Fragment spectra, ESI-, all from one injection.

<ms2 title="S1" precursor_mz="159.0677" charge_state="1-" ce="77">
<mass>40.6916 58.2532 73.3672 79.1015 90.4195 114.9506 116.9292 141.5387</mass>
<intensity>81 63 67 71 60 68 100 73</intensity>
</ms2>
Ion formula probably C8H7N4-. Some main peaks are unassigned, so the spectrum may be mixed. The spectrum may be mixed. Observed at 19.0 min.

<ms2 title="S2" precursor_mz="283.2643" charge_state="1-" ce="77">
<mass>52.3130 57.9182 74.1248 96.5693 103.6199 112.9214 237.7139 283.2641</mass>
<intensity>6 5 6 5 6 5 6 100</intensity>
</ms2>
The ion is C18H35O2-. A better scan would help confirm this. Observed at 19.1 min.

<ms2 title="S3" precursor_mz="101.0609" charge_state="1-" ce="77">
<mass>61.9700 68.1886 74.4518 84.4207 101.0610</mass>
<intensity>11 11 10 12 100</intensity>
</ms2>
Ion formula probably C5H9O2-. A better scan would help confirm this. Observed at 19.1 min.

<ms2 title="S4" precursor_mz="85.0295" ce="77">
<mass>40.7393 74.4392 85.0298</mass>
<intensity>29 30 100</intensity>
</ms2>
Ion formula probably C4H5O2-. A better scan would help confirm this. Observed at 19.1 min.

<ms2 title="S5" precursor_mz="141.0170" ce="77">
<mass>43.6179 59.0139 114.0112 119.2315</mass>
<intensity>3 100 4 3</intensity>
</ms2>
Ion formula probably C4H6NaO4-. This ion alone may not settle the call. (p = 0.84). Observed at 19.1 min.
Peak formulas, by exact mass: 59.0139 C2H3O2-

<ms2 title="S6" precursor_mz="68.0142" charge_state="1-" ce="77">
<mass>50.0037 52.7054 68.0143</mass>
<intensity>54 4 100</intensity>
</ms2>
C3H2NO-; most likely C3H3NO as [M-H]-. No structure assigned. A better scan would help confirm this. (p = 0.85). Observed at 19.1 min.
Peak formulas, by exact mass: 50.0037 C3N-; 68.0143 C3H2NO- precursor

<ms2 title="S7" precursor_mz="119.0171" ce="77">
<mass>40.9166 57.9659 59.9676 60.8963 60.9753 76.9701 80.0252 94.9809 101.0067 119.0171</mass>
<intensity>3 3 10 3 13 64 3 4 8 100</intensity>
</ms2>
Ion formula probably C4H7O2S-. Class: Sulfonyls. (p = 0.51). Observed at 19.1 min.
Peak formulas, by exact mass: 60.9753 CHOS-; 76.9701 CHO2S-; 101.0067 C4H5OS-; 119.0171 C4H7O2S- precursor

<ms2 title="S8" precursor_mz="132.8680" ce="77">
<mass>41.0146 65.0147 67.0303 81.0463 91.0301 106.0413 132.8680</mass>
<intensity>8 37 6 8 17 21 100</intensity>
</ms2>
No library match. No confident formula. The spectrum may be mixed. Observed at 19.1 min.

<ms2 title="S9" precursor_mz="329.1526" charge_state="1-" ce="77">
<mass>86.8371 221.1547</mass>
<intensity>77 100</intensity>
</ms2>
Tentatively CC(C)(C)C1=CC(O)(CCC(=O)O)C=C(C(C)(C)C)C1=O (C17H26O4, [M+Cl]-). This ion alone may not settle the call. (p = 0.64). Observed at 19.1 min.
Peak formulas, by exact mass: 221.1547 C14H21O2-

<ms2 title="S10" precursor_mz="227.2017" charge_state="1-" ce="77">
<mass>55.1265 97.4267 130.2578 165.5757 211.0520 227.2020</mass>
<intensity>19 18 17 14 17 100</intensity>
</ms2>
Ion formula probably C14H27O2-. A better scan would help confirm this. Observed at 19.1 min.

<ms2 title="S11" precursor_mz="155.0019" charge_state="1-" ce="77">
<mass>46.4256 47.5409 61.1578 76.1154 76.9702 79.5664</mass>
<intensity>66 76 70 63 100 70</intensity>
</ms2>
The ion is C3H7O5S-. A better scan would help confirm this. Observed at 19.1 min.

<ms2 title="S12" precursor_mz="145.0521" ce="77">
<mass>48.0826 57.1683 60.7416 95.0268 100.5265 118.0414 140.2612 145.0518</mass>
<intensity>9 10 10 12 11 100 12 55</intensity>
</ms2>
C7H5N4-; most likely C7H6N4 as [M-H]-. No structure assigned. A better scan would help confirm this. (p = 0.92). Observed at 19.1 min.
Ranked candidates for C7H6N4 [M-H]-: 2-[2-(cyanomethyl)-1H-imidazol-5-yl]acetonitrile, N#CCc1cnc(CC#N)[nH]1 0.10; not listed 0.90
Peak formulas, by exact mass: 118.0414 C6H4N3-; 145.0518 C7H5N4- precursor

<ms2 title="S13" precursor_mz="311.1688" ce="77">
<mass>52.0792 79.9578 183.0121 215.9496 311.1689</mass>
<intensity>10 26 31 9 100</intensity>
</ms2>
Likely C11-LAS, CCCCCCC(CCCC)c1ccc(S(=O)(=O)O)cc1 or a close isomer (C17H28O3S, [M-H]-). Class: Benzene and substituted derivatives. (p = 0.77). Observed at 19.1 min.
Ranked candidates for C17H28O3S [M-H]-: 4-undecylbenzenesulfonic acid, CCCCCCCCCCCc1ccc(S(=O)(=O)O)cc1 0.08; C11-LAS, CCCCCCC(CCCC)c1ccc(S(=O)(=O)O)cc1 0.05; 4-undecan-3-ylbenzenesulfonic acid, CCCCCCCCC(CC)c1ccc(S(=O)(=O)O)cc1 0.05; not listed 0.82
Peak formulas, by exact mass: 183.0121 C8H7O3S-; 311.1689 C17H27O3S- precursor

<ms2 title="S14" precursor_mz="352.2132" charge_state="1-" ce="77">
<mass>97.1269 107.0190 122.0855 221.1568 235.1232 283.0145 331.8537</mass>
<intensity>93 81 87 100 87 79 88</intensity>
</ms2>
Ion formula probably C19H30NO5-. Some main peaks are unassigned, so the spectrum may be mixed. Observed at 19.1 min.

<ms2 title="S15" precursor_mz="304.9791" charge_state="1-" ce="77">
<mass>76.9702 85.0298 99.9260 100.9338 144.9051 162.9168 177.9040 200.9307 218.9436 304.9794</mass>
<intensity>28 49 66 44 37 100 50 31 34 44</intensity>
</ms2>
Reads as inorganic or metal-containing ion. (p = 0.80). Observed at 19.1 min.

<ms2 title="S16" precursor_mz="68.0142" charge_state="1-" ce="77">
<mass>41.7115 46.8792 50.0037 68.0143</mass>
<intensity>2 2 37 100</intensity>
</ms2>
C3H2NO-; most likely C3H3NO as [M-H]-. No structure assigned. A better scan would help confirm this. (p = 0.86). Observed at 19.1 min.
Peak formulas, by exact mass: 50.0037 C3N-; 68.0143 C3H2NO- precursor

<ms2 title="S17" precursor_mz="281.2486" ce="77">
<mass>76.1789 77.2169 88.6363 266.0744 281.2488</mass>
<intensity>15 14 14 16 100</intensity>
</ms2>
The ion is C18H33O2-. A better scan would help confirm this. Observed at 19.1 min.

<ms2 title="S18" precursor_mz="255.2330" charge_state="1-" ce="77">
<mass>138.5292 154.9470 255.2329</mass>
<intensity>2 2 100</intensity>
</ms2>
The ion is C16H31O2-. A better scan would help confirm this. Observed at 19.1 min.

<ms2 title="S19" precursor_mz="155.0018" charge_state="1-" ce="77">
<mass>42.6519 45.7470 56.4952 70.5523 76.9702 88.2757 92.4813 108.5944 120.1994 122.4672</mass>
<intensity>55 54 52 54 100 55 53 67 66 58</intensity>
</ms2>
The ion is C3H7O5S-. A better scan would help confirm this. Observed at 19.1 min.

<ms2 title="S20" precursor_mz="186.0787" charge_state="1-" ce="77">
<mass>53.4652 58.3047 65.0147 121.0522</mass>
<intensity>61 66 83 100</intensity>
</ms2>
The ion is C9H8N5-. (p = 0.99). Observed at 19.2 min.
Peak formulas, by exact mass: 65.0147 C3HN2-; 121.0522 C5H5N4-

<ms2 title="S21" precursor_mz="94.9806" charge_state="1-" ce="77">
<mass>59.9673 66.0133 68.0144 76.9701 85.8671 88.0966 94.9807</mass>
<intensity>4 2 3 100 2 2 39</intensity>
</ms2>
Reads as inorganic or metal-containing ion. (p = 0.80). Observed at 19.2 min.

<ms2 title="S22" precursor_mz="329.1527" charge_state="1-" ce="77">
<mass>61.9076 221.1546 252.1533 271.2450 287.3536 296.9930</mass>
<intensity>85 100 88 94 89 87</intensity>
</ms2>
Ion formula probably C17H26ClO4-. A better scan would help confirm this. Some main peaks are unassigned, so the spectrum may be mixed. Observed at 19.2 min.

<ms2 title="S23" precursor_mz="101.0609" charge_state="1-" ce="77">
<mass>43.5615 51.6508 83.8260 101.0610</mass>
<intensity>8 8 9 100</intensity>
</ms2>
The ion is C5H9O2-. A better scan would help confirm this. Observed at 19.2 min.

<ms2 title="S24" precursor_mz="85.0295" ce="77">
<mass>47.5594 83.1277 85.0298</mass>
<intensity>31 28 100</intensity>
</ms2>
Ion formula probably C4H5O2-. A better scan would help confirm this. Observed at 19.2 min.

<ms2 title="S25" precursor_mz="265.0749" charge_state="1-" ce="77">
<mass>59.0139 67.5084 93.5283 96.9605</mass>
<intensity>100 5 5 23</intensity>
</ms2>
Ion formula probably C10H17O6S-. A better scan would help confirm this. (p = 0.87). Observed at 19.2 min.
Peak formulas, by exact mass: 59.0139 C2H3O2-; 96.9605 HO4S-

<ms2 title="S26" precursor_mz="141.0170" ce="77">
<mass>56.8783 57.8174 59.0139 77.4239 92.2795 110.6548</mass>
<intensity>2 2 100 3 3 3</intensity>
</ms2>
Ion formula probably C4H6NaO4-. This ion alone may not settle the call. (p = 0.88). Observed at 19.2 min.
Peak formulas, by exact mass: 59.0139 C2H3O2-

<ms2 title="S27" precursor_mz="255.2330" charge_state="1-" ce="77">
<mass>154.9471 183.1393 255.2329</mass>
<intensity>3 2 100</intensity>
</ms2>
The ion is C16H31O2-. A better scan would help confirm this. Observed at 19.2 min.

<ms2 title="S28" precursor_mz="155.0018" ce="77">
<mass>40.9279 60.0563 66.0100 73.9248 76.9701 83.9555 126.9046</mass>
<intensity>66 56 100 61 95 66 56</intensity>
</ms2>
Ion formula probably C3H7O5S-. A better scan would help confirm this. Observed at 19.2 min.

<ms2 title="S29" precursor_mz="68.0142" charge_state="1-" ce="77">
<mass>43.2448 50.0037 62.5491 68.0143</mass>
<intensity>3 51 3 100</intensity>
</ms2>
C3H2NO-; most likely C3H3NO as [M-H]-. No structure assigned. A better scan would help confirm this. (p = 0.84). Observed at 19.2 min.
Peak formulas, by exact mass: 50.0037 C3N-; 68.0143 C3H2NO- precursor

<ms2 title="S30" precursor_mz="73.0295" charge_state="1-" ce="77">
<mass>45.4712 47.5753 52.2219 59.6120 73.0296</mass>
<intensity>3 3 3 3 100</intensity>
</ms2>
The ion is C3H5O2-. A better scan would help confirm this. Observed at 19.2 min.

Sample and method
Organism or sample type: Escherichia coli
Acquired on: Thermo Orbitrap Exploris 240
Material: bacterial cell pellet
Strain: clinical isolate
Time: 2 h
Treatment: untreated growth control
Sample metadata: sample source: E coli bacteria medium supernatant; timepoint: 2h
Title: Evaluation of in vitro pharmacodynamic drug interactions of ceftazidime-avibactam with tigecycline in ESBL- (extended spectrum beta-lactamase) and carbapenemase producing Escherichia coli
